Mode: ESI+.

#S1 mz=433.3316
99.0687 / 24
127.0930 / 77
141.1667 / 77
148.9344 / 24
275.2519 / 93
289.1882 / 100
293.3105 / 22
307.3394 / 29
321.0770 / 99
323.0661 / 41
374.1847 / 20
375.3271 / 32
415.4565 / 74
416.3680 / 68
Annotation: Tentative composition C27H45O4+. Some main peaks are unassigned, so the spectrum may be mixed. Retention time: 5180 s.

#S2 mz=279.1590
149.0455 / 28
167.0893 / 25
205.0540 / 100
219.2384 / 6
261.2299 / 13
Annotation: Composition C16H23O4+; not identified further. A better scan would help confirm this. Some main peaks are unassigned, so the spectrum may be mixed. Retention time: 5184 s.

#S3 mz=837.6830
146.9817 / 7 (C2H5NaO4P+)
184.0734 / 4
654.6152 / 95 (C42H81NNaO2+)
778.6073 / 100 (C44H86NNaO6P+)
837.6829 / 18 (C47H95N2NaO6P+ (precursor))
Annotation: Probably SM 42:1;O2, C47H95N2O6P, as [M+Na]+. (p = 0.80). Retention time: 5184 s.

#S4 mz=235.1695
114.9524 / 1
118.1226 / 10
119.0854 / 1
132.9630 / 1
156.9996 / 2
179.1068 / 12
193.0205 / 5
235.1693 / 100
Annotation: Losses from the precursor: C4H8 to 179.1068. Retention time: 5187 s.

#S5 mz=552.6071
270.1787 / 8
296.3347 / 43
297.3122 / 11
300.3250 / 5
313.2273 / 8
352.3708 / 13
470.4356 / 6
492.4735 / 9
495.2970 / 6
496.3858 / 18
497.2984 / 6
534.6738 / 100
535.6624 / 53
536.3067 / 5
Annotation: Likely inorganic or metal-containing ion. (p = 0.80). Retention time: 5189 s.

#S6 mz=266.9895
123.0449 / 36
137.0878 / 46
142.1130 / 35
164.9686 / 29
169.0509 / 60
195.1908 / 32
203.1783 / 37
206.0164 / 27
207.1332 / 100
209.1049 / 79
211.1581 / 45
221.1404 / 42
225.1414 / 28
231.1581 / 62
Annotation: Likely inorganic or metal-containing ion. A better scan would help confirm this. (p = 0.78). Retention time: 5192 s.

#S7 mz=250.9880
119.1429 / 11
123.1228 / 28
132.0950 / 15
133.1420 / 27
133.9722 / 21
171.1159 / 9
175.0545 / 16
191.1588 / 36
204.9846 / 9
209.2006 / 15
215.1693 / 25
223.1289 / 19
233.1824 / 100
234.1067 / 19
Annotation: Likely inorganic or metal-containing ion. A better scan would help confirm this. (p = 0.78). Retention time: 5194 s.

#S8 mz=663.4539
439.2027 / 13 (C26H32O4P+)
495.2654 / 100 (C30H40O4P+)
551.3284 / 71 (C34H48O4P+)
607.3902 / 20 (C38H56O4P+)
Annotation: Likely Tris(2,4-di-tert-butylphenyl)phosphate, CC(C)(C)c1ccc(OP(=O)(Oc2ccc(C(C)(C)C)cc2C(C)(C)C)Oc2ccc(C(C)(C)C)cc2C(C)(C)C)c(C(C)(C)C)c1 (C42H63O4P, [M+H]+). (p = 0.80). Retention time: 5202 s.
Structure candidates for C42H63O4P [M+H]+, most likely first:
  Tris(2,4-di-tert-butylphenyl)phosphate, CC(C)(C)c1ccc(OP(=O)(Oc2ccc(C(C)(C)C)cc2C(C)(C)C)Oc2ccc(C(C)(C)C)cc2C(C)(C)C)c(C(C)(C)C)c1, p=80%
  tris(3,5-ditert-butylphenyl) phosphate, CC(C)(C)c1cc(OP(=O)(Oc2cc(C(C)(C)C)cc(C(C)(C)C)c2)Oc2cc(C(C)(C)C)cc(C(C)(C)C)c2)cc(C(C)(C)C)c1, p=4%
  none of these, p=16%

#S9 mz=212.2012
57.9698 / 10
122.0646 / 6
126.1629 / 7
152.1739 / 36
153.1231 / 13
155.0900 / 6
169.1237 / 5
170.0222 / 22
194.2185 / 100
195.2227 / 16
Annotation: Tentative composition C13H26NO+. A better scan would help confirm this. Some main peaks are unassigned, so the spectrum may be mixed. Retention time: 5206 s.

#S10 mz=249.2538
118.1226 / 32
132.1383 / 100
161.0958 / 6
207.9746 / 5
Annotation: Fragments with one fitting formula: 132.1383 C7H18NO+, 118.1226 C6H16NO+. Retention time: 5211 s.

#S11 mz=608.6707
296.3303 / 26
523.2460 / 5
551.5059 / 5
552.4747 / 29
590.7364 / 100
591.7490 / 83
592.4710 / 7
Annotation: Tentative composition C41H86NO+. Retention time: 5221 s.

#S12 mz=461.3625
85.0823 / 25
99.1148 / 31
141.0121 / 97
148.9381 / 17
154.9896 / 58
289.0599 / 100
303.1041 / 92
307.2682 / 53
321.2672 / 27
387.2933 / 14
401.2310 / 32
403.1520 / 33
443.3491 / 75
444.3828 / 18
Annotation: Tentative composition C29H49O4+. A better scan would help confirm this. Some main peaks are unassigned, so the spectrum may be mixed. Retention time: 5222 s.

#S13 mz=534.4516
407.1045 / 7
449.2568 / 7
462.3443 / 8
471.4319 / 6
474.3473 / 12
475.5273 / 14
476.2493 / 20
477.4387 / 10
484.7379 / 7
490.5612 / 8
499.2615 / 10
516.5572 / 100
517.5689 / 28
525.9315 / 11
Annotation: Tentative composition C33H60NO4+. A better scan would help confirm this. Retention time: 5230 s.

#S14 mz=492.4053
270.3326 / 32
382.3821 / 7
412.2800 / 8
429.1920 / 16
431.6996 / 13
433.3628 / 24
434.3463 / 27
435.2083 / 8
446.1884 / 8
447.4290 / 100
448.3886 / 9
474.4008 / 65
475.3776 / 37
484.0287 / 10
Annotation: Tentative composition C30H54NO4+. Some main peaks are unassigned, so the spectrum may be mixed. Retention time: 5231 s.

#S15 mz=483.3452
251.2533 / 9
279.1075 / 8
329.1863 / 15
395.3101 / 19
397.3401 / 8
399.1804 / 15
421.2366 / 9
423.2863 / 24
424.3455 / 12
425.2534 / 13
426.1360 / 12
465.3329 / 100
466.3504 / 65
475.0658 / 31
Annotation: Tentative composition C29H48NaO4+. This ion alone may not settle the call. Retention time: 5234 s.

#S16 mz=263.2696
132.1384 / 100 (C7H18NO+)
222.9769 / 13
Annotation: Tentative composition C14H35N2O2+. (p = 0.81). Retention time: 5235 s.

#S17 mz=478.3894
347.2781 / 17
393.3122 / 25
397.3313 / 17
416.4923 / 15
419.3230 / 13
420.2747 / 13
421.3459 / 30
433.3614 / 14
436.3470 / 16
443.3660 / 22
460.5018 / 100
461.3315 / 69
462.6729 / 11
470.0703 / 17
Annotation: Tentative composition C29H52NO4+. A better scan would help confirm this. Some main peaks are unassigned, so the spectrum may be mixed. Retention time: 5238 s.

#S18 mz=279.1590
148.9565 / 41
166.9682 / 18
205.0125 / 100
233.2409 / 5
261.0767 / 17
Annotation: Composition C16H23O4+; not identified further. A better scan would help confirm this. Some main peaks are unassigned, so the spectrum may be mixed. Retention time: 5247 s.

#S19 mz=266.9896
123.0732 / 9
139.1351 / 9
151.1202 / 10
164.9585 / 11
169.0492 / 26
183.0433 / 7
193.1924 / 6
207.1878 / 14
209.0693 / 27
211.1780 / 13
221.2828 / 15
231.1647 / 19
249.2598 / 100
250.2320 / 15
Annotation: Likely inorganic or metal-containing ion. A better scan would help confirm this. (p = 0.78). Retention time: 5254 s.

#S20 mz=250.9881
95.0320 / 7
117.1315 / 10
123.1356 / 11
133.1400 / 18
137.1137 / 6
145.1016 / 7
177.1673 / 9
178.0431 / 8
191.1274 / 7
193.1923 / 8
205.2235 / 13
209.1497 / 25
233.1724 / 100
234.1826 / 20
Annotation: Likely inorganic or metal-containing ion. A better scan would help confirm this. (p = 0.78). Retention time: 5257 s.

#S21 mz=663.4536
439.2032 / 15 (C26H32O4P+)
495.2656 / 100 (C30H40O4P+)
551.3287 / 73 (C34H48O4P+)
607.3909 / 20 (C38H56O4P+)
Annotation: Likely Tris(2,4-di-tert-butylphenyl)phosphate, CC(C)(C)c1ccc(OP(=O)(Oc2ccc(C(C)(C)C)cc2C(C)(C)C)Oc2ccc(C(C)(C)C)cc2C(C)(C)C)c(C(C)(C)C)c1 (C42H63O4P, [M+H]+). (p = 0.80). Retention time: 5265 s.
Structure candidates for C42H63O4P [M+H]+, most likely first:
  Tris(2,4-di-tert-butylphenyl)phosphate, CC(C)(C)c1ccc(OP(=O)(Oc2ccc(C(C)(C)C)cc2C(C)(C)C)Oc2ccc(C(C)(C)C)cc2C(C)(C)C)c(C(C)(C)C)c1, p=80%
  tris(3,5-ditert-butylphenyl) phosphate, CC(C)(C)c1cc(OP(=O)(Oc2cc(C(C)(C)C)cc(C(C)(C)C)c2)Oc2cc(C(C)(C)C)cc(C(C)(C)C)c2)cc(C(C)(C)C)c1, p=4%
  none of these, p=16%

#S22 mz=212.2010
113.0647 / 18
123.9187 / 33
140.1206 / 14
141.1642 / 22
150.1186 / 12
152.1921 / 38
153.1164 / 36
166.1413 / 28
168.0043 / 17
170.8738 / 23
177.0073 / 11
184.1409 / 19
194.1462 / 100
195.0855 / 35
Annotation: Tentative composition C13H26NO+. Some main peaks are unassigned, so the spectrum may be mixed. Retention time: 5269 s.

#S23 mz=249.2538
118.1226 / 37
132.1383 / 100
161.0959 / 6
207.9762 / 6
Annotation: Fragments with one fitting formula: 132.1383 C7H18NO+, 118.1226 C6H16NO+. Retention time: 5274 s.

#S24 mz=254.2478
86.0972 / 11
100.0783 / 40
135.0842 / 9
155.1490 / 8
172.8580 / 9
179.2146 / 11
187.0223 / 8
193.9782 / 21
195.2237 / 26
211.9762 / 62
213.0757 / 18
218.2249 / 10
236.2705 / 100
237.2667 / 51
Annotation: Tentative composition C16H32NO+. A better scan would help confirm this. Some main peaks are unassigned, so the spectrum may be mixed. Retention time: 5279 s.

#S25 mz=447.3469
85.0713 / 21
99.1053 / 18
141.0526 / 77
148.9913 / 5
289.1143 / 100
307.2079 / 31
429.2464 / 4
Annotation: Tentative composition C28H47O4+. A better scan would help confirm this. Some main peaks are unassigned, so the spectrum may be mixed. Retention time: 5281 s.

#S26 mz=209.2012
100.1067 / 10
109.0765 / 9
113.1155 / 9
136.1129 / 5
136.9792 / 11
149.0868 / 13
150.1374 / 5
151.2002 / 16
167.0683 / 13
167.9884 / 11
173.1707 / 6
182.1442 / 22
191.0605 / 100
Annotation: Composition C13H25N2+; not identified further. A better scan would help confirm this. Some main peaks are unassigned, so the spectrum may be mixed. Retention time: 5284 s.

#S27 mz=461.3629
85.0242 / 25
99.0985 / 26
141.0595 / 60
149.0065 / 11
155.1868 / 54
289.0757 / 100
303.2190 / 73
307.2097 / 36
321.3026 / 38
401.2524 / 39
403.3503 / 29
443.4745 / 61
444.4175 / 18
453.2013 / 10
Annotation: Composition C29H49O4+; not identified further. A better scan would help confirm this. Some main peaks are unassigned, so the spectrum may be mixed. Retention time: 5285 s.

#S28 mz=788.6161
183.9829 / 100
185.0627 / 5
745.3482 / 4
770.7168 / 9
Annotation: Tentative composition C44H87NO8P+. Some main peaks are unassigned, so the spectrum may be mixed. Retention time: 5288 s.

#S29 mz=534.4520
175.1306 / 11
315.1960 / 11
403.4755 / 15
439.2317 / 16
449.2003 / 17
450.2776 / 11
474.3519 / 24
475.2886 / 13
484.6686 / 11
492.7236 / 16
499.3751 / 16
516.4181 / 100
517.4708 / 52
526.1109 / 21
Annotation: Tentative composition C33H60NO4+. Retention time: 5293 s.

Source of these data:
Source: Homo sapiens
Instrument: LTQ Orbitrap Velos
Study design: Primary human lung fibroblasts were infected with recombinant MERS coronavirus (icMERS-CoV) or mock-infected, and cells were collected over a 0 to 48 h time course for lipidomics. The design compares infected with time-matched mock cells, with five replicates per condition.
This injection: material: primary lung fibroblasts; treatment: icMERS-CoV infection; time: 36 h; method: lipidomics LC-MS/MS, positive mode, HSS T3, LTQ Orbitrap Velos
Data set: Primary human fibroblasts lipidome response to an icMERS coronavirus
